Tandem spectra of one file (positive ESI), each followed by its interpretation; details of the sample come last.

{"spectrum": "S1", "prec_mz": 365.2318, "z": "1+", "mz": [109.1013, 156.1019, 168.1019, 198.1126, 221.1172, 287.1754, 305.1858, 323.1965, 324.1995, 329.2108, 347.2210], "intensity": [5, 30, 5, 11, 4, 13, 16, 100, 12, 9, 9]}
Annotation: Likely formula C21H32O5 ([M+H]+, ion C21H33O5+). Much of the strong signal is not assigned to this ion. Eluted at 4.9 min.

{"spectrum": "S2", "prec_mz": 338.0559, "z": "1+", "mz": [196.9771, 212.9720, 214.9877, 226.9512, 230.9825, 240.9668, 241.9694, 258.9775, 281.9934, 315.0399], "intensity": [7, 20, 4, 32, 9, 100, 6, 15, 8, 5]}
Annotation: Reads as inorganic or metal-containing ion. Eluted at 4.9 min.

{"spectrum": "S3", "prec_mz": 399.2141, "z": "1+", "mz": [177.0522, 193.0471, 229.1566, 245.1512, 246.1547, 399.2144], "intensity": [3, 5, 3, 64, 7, 100], "annotation": ["C8H10NaO3+", "C8H10NaO4+", "C14H22NaO+ (C8H10O4 lost)", "C14H22NaO2+ (C8H10O3 lost)", "", "C22H32NaO5+ precursor"]}
Annotation: Likely formula C22H32O5 ([M+Na]+, ion C22H32NaO5+). Eluted at 5.0 min.

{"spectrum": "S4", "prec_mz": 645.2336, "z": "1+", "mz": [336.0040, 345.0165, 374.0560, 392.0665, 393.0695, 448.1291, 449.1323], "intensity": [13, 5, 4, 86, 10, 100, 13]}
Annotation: Tentative composition C33H39O13+. What was isolated is the M+2 isotope of that ion. Eluted at 5.0 min.

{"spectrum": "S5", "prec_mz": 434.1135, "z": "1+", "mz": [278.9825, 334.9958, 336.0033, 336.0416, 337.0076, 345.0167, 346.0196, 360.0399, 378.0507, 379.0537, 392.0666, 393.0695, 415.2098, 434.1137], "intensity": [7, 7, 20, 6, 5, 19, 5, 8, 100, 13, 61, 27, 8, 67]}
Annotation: Neutral losses: C3H6 to 392.0666, C4H8 to 378.0507. Eluted at 5.0 min.

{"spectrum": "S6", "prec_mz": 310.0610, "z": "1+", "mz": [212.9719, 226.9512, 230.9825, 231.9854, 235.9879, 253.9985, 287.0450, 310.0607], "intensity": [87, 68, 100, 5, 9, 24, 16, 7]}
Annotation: Reads as inorganic or metal-containing ion. Eluted at 5.1 min.

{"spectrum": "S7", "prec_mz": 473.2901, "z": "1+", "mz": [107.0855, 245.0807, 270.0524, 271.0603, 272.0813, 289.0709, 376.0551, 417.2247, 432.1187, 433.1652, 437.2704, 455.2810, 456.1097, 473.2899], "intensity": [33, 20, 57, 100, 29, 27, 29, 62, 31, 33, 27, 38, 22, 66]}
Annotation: The ion is C28H41O6+. This scan alone may not settle the call. Eluted at 5.1 min.

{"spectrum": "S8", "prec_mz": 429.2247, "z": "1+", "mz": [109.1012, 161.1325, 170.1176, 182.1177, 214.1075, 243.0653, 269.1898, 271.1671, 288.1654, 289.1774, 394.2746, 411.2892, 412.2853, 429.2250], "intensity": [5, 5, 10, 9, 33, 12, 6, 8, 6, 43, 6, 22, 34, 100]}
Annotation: Likely formula C23H34O6 ([M+Na]+, ion C23H34NaO6+). Eluted at 5.1 min.

{"spectrum": "S9", "prec_mz": 295.2268, "z": "1+", "mz": [67.0544, 71.0856, 81.0700, 83.0856, 93.0700, 95.0856, 99.0805, 111.0806, 121.1013, 151.1119, 161.1326, 163.1118, 259.2059, 277.2165], "intensity": [39, 48, 48, 41, 24, 32, 62, 23, 29, 45, 25, 29, 26, 100], "annotation": ["C5H7+", "C5H11+", "C6H9+", "C6H11+", "C7H9+", "C7H11+", "C6H11O+ (C12H20O2 lost)", "C7H11O+ (C11H20O2 lost)", "C9H13+ (C9H18O3 lost)", "C10H15O+ (C8H16O2 lost)", "C12H17+ (C6H14O3 lost)", "C11H15O+ (C7H16O2 lost)", "C18H27O+ (2 H2O lost)", "C18H29O2+ (H2O lost)"]}
Annotation: A weak lead: FA 18:3;O, C18H30O3, [M+H]+. Eluted at 5.2 min.

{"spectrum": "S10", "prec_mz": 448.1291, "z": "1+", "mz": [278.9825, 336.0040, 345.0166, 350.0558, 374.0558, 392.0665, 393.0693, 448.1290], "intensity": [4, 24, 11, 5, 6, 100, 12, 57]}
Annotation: Reads as metal adduct ion. Eluted at 5.2 min.

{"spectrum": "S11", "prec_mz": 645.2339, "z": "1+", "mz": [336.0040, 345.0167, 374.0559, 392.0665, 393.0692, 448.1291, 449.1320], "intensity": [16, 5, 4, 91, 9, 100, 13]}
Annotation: Tentative composition C33H39O13+. What was isolated is the M+2 isotope of that ion. Eluted at 5.2 min.

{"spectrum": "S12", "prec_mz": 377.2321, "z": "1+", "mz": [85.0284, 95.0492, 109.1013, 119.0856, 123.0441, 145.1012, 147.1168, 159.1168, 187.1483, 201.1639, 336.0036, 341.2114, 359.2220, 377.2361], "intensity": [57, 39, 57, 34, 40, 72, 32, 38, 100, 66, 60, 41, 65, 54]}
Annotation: Neutral losses: H2O to 359.2220, 2 H2O to 341.2114. Low-mass fragments fit 159.1168 C12H15+, 147.1168 C11H15+, 145.1012 C11H13+, 123.0441 C7H7O2+, 119.0856 C9H11+, 109.1013 C8H13+, 95.0492 C6H7O+, 85.0284 C4H5O2+. Eluted at 5.2 min.

{"spectrum": "S13", "prec_mz": 359.2219, "z": "1+", "mz": [81.0700, 97.0649, 107.0856, 109.1012, 123.0441, 135.0441, 145.1012, 187.1483, 203.1067, 235.1324, 272.0807, 295.0964, 341.2108, 359.2216], "intensity": [25, 21, 21, 30, 21, 26, 29, 31, 31, 26, 67, 24, 100, 41], "annotation": ["C6H9+", "C6H9O+", "C8H11+", "C8H13+", "C7H7O2+", "C8H7O2+", "C11H13+", "C14H19+ (C8H12O4 lost)", "C13H15O2+ (C9H16O2 lost)", "C14H19O3+ (C8H12O lost)", "", "", "C22H29O3+ (H2O lost)", "C22H31O4+ precursor"]}
Annotation: Likely formula C22H30O4 ([M+H]+, ion C22H31O4+). Eluted at 5.2 min.

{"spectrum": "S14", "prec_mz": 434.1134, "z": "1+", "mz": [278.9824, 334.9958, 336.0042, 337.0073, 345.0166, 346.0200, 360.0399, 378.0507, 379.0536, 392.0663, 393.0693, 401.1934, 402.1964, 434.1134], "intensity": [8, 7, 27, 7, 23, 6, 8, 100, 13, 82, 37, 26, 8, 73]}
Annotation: Neutral losses: C3H6 to 392.0663, C4H8 to 378.0507. Eluted at 5.2 min.

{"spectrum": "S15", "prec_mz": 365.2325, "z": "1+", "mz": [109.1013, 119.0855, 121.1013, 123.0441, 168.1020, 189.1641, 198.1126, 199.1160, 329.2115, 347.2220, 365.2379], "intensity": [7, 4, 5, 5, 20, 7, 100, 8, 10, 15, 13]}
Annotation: Likely formula C21H32O5 ([M+H]+, ion C21H33O5+). Much of the strong signal is not assigned to this ion. Eluted at 5.3 min.

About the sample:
Organism: Alternaria
Instrument: Q Exactive
Study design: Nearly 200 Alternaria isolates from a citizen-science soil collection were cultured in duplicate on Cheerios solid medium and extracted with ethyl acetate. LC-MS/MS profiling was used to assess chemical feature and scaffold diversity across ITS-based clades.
Extract: ethyl acetate
Method: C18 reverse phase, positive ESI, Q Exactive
Material: fungal culture extract
Time: 3 weeks
Data set: Chemical and Genetic Fungal Diversity
Repository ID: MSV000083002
